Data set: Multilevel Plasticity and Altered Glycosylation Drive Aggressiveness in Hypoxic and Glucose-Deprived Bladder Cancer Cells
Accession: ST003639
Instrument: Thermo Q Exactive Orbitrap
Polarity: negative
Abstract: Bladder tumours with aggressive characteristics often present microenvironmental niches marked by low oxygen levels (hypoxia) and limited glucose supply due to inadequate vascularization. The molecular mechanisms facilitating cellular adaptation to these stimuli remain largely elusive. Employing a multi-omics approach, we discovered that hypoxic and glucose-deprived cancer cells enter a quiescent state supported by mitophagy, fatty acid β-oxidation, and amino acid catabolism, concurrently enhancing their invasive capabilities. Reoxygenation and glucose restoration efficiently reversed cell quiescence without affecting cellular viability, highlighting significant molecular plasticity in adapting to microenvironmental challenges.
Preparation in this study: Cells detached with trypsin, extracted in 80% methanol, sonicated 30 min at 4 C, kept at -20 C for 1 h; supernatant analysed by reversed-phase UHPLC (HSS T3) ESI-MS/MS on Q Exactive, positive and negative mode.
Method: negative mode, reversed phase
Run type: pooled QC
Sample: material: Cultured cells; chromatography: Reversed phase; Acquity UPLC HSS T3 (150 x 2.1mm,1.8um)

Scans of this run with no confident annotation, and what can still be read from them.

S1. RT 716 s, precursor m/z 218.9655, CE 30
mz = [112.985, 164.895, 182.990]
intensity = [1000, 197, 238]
Reads as inorganic or metal-containing ion.

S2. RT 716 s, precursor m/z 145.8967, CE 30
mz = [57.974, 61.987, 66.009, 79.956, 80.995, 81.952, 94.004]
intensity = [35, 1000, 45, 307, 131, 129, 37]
Reads as inorganic or metal-containing ion. The spectrum may be mixed.

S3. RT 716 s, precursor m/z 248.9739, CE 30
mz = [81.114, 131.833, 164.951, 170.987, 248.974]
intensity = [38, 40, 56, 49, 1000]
Reads as inorganic or metal-containing ion.

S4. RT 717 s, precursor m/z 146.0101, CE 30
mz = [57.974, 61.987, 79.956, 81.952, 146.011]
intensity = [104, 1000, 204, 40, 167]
Reads as inorganic or metal-containing ion.

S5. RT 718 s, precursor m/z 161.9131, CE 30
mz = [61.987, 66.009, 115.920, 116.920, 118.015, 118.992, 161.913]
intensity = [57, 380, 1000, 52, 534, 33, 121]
Reads as inorganic or metal-containing ion.

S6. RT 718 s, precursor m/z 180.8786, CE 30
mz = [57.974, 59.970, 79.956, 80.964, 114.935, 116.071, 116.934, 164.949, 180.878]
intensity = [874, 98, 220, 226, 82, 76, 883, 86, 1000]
Reads as inorganic or metal-containing ion.

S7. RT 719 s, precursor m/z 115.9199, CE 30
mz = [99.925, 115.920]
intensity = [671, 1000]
Reads as inorganic or metal-containing ion.

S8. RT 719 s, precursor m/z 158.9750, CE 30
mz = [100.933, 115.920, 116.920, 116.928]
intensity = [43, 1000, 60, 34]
Reads as inorganic or metal-containing ion.

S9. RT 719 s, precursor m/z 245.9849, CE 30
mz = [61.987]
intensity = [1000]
Reads as inorganic or metal-containing ion. This scan alone may not settle the call.

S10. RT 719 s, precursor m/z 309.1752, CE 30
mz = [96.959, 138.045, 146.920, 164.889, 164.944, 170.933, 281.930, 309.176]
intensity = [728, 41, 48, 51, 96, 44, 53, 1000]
Best ion formula, uncertain: C14H29O5S-. This scan alone may not settle the call.

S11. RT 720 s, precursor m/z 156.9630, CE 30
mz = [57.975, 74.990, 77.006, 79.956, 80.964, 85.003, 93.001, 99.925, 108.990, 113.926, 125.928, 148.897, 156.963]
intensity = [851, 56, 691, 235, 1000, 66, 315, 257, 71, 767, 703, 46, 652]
Reads as inorganic or metal-containing ion.

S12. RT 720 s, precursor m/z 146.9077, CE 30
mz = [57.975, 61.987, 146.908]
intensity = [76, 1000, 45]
Reads as inorganic or metal-containing ion. This scan alone may not settle the call. The spectrum may be mixed.

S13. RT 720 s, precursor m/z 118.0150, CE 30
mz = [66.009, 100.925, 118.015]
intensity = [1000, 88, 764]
Composition C3H4NO4-; not identified further. This scan alone may not settle the call.

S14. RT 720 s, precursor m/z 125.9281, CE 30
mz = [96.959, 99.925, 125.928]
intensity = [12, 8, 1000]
Reads as inorganic or metal-containing ion. This scan alone may not settle the call.

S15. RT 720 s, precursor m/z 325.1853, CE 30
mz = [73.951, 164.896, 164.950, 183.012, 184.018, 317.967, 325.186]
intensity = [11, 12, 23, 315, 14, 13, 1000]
Tentatively Dodecylbenzenesulfonic acid, CCCCCCCCCCCCc1ccc(S(=O)(=O)O)cc1 or a related isomer (C18H30O3S, [M-H]-).
Peaks: 183.012: C8H7O3S- loss of C10H22; 325.186: C18H29O3S- precursor
Ranked candidates for C18H30O3S [M-H]-: 0.63 Dodecylbenzenesulfonic acid, CCCCCCCCCCCCc1ccc(S(=O)(=O)O)cc1; 0.37 none of these

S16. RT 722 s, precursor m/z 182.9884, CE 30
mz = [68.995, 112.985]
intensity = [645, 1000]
Composition C3HF6O2-; not identified further. This scan alone may not settle the call.
